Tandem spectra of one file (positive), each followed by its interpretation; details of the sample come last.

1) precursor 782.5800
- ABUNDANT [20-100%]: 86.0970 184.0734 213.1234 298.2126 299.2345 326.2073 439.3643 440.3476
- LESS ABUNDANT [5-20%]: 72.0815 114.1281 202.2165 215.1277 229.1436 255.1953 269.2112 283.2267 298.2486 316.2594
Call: Fragments with one fitting formula: 114.1281 C7H16N+, 86.0970 C5H12N+, 72.0815 C4H10N+. Formula: undetermined. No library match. RT 48.4 min.

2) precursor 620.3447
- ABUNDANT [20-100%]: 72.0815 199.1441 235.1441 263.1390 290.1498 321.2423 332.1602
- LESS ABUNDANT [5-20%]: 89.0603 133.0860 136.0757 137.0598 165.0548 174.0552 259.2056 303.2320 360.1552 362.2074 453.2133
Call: C34H46N5O6+; most likely C34H45N5O6 as [M+H]+. No structure assigned. Likely class: Carboxylic acids and derivatives. RT 48.2 min.
Peak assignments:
72.0815 C4H10N+
136.0757 C8H10NO+
137.0598 C8H9O2+
165.0548 C9H9O3+
174.0552 C10H8NO2+
199.1441 C10H19N2O2+
235.1441 C13H19N2O2+
263.1390 C14H19N2O3+
303.2320 C20H31O2+
321.2423 C18H31N3O2+•
362.2074 C19H28N3O4+
453.2133 C24H29N4O5+ loss of C10H17NO
Ranked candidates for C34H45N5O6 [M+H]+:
12% C=CC(C)(C)Nc1ccccc1C(=O)CC1NC(=O)C(C(C)C)NC(=O)C(C(C)C)NC(=O)C(Cc2ccc(O)cc2)NC1=O (in silico)
88% other

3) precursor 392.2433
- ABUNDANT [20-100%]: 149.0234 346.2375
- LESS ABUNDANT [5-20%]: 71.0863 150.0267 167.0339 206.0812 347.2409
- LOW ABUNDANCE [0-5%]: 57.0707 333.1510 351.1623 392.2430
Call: Tentative composition C22H34NO5+. RT 48.4 min.

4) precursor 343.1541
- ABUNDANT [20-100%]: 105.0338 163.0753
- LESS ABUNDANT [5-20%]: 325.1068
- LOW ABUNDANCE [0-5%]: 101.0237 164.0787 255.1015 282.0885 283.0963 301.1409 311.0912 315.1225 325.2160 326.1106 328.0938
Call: [M+H]+ of C20H22O5; probably Di(propylene glycol) dibenzoate, CC(COCC(C)OC(=O)c1ccccc1)OC(=O)c1ccccc1 or a near isomer. Likely class: Benzene and substituted derivatives. RT 47.8 min.
Peak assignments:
105.0338 C7H5O+
163.0753 C10H11O2+ loss of C10H12O3
Ranked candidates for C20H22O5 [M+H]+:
34% Di(propylene glycol) dibenzoate, CC(COCC(C)OC(=O)c1ccccc1)OC(=O)c1ccccc1
9% 2-(2-benzoyloxypropoxy)propyl benzoate, CC(COC(=O)c1ccccc1)OCC(C)OC(=O)c1ccccc1
8% 3-(3-benzoyloxypropoxy)propyl benzoate, O=C(OCCCOCCCOC(=O)c1ccccc1)c1ccccc1
8% 2-(1-benzoyloxypropan-2-yloxy)propyl benzoate, CC(COC(=O)c1ccccc1)OC(C)COC(=O)c1ccccc1
41% other

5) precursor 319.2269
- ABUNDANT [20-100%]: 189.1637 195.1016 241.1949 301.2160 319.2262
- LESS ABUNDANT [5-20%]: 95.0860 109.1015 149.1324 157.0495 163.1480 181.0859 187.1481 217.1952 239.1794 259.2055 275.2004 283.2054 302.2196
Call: Composition C20H31O3+; not identified further. RT 48.6 min.
Peak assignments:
95.0860 C7H11+
109.1015 C8H13+
149.1324 C11H17+ loss of C9H14O3
163.1480 C12H19+ loss of C8H12O3
181.0859 C10H13O3+ loss of C10H18
187.1481 C14H19+ loss of C6H12O3
189.1637 C14H21+ loss of C6H10O3
195.1016 C11H15O3+ loss of C9H16
217.1952 C16H25+ loss of C4H6O3
239.1794 C18H23+ loss of C2H8O3
241.1949 C18H25+ loss of C2H6O3
259.2055 C18H27O+ loss of C2H4O2
319.2262 C20H31O3+ (precursor)

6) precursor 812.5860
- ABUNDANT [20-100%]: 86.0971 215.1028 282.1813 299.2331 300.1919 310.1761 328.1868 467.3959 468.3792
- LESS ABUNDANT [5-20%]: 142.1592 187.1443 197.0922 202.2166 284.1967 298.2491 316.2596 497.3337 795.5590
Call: Fragments with one fitting formula: 142.1592 C9H20N+, 86.0971 C5H12N+. Formula: undetermined. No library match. RT 47.8 min.

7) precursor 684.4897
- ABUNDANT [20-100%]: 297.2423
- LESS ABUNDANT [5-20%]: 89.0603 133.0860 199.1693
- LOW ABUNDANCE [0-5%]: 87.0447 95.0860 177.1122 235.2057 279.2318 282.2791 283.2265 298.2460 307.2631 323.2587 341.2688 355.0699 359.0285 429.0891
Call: C34H70NO12+; most likely C34H66O12 as [M+NH4]+. No structure assigned. RT 48.2 min.
Peak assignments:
89.0603 C4H9O2+
133.0860 C6H13O3+
177.1122 C8H17O4+
199.1693 C12H23O2+
297.2423 C18H33O3+
341.2688 C20H37O4+

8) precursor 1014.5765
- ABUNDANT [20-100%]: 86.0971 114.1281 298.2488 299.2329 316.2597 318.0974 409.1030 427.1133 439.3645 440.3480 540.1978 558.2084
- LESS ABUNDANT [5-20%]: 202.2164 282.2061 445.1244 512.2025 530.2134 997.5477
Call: Fragments with one fitting formula: 114.1281 C7H16N+, 86.0971 C5H12N+. Formula: undetermined. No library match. RT 48.2 min.

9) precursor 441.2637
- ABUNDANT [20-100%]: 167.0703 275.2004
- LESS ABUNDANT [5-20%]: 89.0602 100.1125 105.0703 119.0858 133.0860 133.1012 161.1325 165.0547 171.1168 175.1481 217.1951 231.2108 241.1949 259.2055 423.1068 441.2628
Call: Tentative composition C27H37O5+. RT 48.6 min.
Peak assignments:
105.0703 C8H9+
119.0858 C9H11+
133.1012 C10H13+
161.1325 C12H17+
165.0547 C9H9O3+
167.0703 C9H11O3+
171.1168 C13H15+
175.1481 C13H19+
217.1951 C16H25+
231.2108 C17H27+
241.1949 C18H25+
441.2628 C27H37O5+ (precursor)

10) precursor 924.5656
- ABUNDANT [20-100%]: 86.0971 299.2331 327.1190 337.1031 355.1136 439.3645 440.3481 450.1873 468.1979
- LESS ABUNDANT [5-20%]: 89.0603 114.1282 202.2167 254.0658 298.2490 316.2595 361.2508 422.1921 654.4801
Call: Fragments with one fitting formula: 114.1282 C7H16N+, 89.0603 C4H9O2+, 86.0971 C5H12N+. Formula: undetermined. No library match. RT 48.7 min.

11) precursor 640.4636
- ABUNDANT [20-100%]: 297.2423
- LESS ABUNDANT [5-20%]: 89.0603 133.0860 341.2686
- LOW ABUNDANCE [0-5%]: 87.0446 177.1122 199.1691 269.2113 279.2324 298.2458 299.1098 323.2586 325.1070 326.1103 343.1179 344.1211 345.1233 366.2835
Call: C32H66NO11+; most likely C32H62O11 as [M+NH4]+. No structure assigned. RT 47.8 min.
Peak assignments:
89.0603 C4H9O2+
133.0860 C6H13O3+
297.2423 C18H33O3+
341.2686 C20H37O4+

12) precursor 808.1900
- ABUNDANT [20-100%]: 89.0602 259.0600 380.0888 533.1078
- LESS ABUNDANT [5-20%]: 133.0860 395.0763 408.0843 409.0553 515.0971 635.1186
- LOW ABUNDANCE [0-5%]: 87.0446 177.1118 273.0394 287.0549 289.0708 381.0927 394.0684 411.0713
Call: Fragments with one fitting formula: 133.0860 C6H13O3+, 89.0602 C4H9O2+. Formula: undetermined. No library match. RT 48.0 min.

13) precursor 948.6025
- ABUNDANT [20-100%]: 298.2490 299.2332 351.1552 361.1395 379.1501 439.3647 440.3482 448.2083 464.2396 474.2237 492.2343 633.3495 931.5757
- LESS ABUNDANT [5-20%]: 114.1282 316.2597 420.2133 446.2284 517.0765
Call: Fragments with one fitting formula: 114.1282 C7H16N+. Formula: undetermined. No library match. RT 48.7 min.

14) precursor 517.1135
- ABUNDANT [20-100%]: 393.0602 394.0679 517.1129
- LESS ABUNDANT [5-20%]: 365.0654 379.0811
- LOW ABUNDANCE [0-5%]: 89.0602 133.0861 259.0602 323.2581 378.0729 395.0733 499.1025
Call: C28H21O10+; most likely C28H20O10 as [M+H]+. No structure assigned. RT 48.1 min.

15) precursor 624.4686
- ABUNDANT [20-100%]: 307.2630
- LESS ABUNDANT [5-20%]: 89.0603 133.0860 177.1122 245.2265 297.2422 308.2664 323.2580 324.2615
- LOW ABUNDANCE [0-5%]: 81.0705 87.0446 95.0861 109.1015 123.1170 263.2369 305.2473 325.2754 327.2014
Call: C32H66NO10+; most likely C32H62O10 as [M+NH4]+. No structure assigned. RT 48.6 min.

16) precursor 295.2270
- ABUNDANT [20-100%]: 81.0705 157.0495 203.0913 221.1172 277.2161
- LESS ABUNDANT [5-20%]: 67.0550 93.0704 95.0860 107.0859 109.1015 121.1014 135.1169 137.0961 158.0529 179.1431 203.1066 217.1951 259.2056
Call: Composition C18H31O3+; not identified further. RT 48.3 min.
Peak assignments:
67.0550 C5H7+
81.0705 C6H9+
93.0704 C7H9+
95.0860 C7H11+
107.0859 C8H11+ loss of C10H20O3
109.1015 C8H13+ loss of C10H18O3
121.1014 C9H13+ loss of C9H18O3
135.1169 C10H15+ loss of C8H16O3
137.0961 C9H13O+ loss of C9H18O2
179.1431 C12H19O+ loss of C6H12O2
217.1951 C16H25+ loss of C2H6O3
259.2056 C18H27O+ loss of 2 H2O

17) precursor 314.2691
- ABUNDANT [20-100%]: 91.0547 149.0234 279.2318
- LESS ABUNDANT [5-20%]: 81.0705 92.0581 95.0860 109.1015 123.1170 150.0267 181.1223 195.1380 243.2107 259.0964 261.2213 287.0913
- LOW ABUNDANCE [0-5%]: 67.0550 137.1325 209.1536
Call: Tentative composition C18H36NO3+. The call may need more than this one scan. RT 47.9 min.
Peak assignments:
67.0550 C5H7+
81.0705 C6H9+
91.0547 C7H7+
95.0860 C7H11+
109.1015 C8H13+
123.1170 C9H15+ loss of C9H21NO3
137.1325 C10H17+ loss of C8H19NO3
243.2107 C18H27+ loss of H9NO3
261.2213 C18H29O+ loss of 2 H2O + NH3
279.2318 C18H31O2+ loss of H2O + NH3

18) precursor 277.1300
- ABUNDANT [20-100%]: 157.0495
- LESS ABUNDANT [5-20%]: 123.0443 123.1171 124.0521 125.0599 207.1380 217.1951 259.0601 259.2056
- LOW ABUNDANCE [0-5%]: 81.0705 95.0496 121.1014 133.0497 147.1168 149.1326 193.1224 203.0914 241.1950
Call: [M+H]+ of C12H20O7; a weak lead is Triethyl citrate, CCOC(=O)CC(O)(CC(=O)OCC)C(=O)OCC or something close to it. RT 48.5 min.
Peak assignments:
123.0443 C7H7O2+ loss of C5H14O5
123.1171 C9H15+ loss of C3H6O7
124.0521 C7H8O2+•
125.0599 C7H9O2+ loss of C5H12O5
157.0495 C7H9O4+ loss of C5H12O3
Ranked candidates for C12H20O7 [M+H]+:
12% Triethyl citrate, CCOC(=O)CC(O)(CC(=O)OCC)C(=O)OCC
88% other

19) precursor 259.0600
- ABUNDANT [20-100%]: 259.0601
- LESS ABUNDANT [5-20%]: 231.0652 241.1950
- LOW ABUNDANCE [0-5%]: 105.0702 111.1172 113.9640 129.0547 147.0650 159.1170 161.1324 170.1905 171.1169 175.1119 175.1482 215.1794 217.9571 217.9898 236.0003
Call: Mass differences fit CO to 231.0652. Fragments with one fitting formula: 105.0702 C8H9+. Formula: undetermined. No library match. RT 48.1 min.

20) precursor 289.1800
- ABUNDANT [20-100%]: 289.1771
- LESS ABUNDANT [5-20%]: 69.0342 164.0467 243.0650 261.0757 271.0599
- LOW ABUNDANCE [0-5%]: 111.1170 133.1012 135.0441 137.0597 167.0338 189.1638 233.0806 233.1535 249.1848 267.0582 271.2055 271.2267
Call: Fragments with one fitting formula: 133.1012 C10H13+, 111.1170 C8H15+, 69.0342 C4H5O+. Formula: undetermined. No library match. RT 47.9 min.

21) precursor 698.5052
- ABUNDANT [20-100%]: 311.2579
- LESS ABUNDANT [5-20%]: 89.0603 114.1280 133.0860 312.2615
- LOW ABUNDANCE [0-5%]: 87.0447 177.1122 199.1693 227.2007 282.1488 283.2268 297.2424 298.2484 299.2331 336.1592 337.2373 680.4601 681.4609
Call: Tentative composition C35H72NO12+. RT 48.5 min.

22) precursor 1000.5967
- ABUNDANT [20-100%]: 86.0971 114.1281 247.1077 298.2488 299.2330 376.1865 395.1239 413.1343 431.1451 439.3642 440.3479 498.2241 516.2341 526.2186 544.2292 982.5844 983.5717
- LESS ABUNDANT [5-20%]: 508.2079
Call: Mass differences fit NH3 to 983.5717. Fragments with one fitting formula: 114.1281 C7H16N+, 86.0971 C5H12N+. Formula: undetermined. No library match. RT 48.6 min.

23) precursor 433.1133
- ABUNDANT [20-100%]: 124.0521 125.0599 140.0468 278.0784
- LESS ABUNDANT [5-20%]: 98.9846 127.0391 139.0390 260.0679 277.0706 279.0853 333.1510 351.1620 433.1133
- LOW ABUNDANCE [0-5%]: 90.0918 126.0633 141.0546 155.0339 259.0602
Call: Tentative composition C21H21O10+. RT 48.5 min.
Peak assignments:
124.0521 C7H8O2+•
125.0599 C7H9O2+
127.0391 C6H7O3+
139.0390 C7H7O3+
140.0468 C7H8O3+•
259.0602 C14H11O5+ loss of C7H10O5
260.0679 C14H12O5+•
433.1133 C21H21O10+ (precursor)

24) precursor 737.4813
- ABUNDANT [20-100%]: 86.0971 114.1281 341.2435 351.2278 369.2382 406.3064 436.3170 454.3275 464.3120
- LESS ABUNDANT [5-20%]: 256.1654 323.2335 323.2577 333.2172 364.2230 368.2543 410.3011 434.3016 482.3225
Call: Fragments with one fitting formula: 114.1281 C7H16N+, 86.0971 C5H12N+. Formula: undetermined. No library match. RT 47.9 min.

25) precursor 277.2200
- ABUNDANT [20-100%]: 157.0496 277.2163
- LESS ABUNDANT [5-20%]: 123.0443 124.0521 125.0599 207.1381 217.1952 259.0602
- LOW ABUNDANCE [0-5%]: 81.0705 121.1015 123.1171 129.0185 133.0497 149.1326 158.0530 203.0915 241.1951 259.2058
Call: Formula: undetermined. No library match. RT 48.6 min.

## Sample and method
Species: Aspergillus nidulans
Acquired on: Q Exactive
Preparation in this study: Organic solvent extracts of fungal cultures analysed by LC-MS/MS on a Q Exactive.
Sample: extract: organic solvent extract; genotype: rpdA knockdown; strain: FGSC A4
Title: Effect of HDAC inhibition on metabolome of Aspergillus nidulans and discovery of many aspercryptins
MassIVE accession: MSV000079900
